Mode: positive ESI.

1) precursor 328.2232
strong (>30%): 70.0654 [C4H8N+] 215.1391 [C10H19N2O3+] 249.1098
medium (5-30%): 72.0810 [C4H10N+] 84.0809 [C5H10N+] 86.0965 [C5H12N+] 116.0708 [C5H10NO2+] 118.0864 [C5H12NO2+] 132.0772 [C4H10N3O2+] 161.0963 [C11H13O+] 169.1338 [C9H17N2O+] 179.1068 [C11H15O2+] 183.1497 [C10H19N2O+] 197.1176 [C11H17O3+] 211.1444 [C11H19N2O2+] 216.1428 250.1127 328.2223 [C16H30N3O4+ precursor]
Annotation: [M+H]+ of C16H29N3O4; a weak lead is CCC(C)C(NC(=O)C1CCCN1C(=O)C(N)C(C)C)C(=O)O or something close to it. It comes off at 140 s.
Ranked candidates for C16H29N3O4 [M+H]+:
  Ile-Pro-Val, CCC(C)C(N)C(=O)N1CCCC1C(=O)NC(C(=O)O)C(C)C: 28%
  Leu-Pro-Val, CC(C)CC(N)C(=O)N1CCCC1C(=O)NC(C(=O)O)C(C)C: 10%
  CCC(C)C(NC(=O)C1CCCN1C(=O)C(N)C(C)C)C(=O)O: 3%
  something else: 59%

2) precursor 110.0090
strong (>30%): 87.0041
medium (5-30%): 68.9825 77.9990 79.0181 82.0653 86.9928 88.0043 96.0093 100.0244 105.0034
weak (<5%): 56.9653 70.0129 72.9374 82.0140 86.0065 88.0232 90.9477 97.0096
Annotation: Reads as magnesium adduct ion (MgC3H4NO2+). It comes off at 139 s.

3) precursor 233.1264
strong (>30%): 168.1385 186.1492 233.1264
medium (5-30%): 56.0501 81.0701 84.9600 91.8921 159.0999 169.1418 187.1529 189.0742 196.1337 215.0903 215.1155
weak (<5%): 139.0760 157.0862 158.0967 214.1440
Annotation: Ion formula probably C11H18N2NaO2+. This ion alone may not settle the call. It comes off at 140 s.

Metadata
Source: Homo sapiens
Instrument: Q Exactive
Preparation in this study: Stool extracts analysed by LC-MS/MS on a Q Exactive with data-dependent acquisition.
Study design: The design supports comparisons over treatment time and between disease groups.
Time: week 6
Material: feces
Clinical group: Crohn's disease
Project: Untargeted Metabolomics Samples UCSD
MassIVE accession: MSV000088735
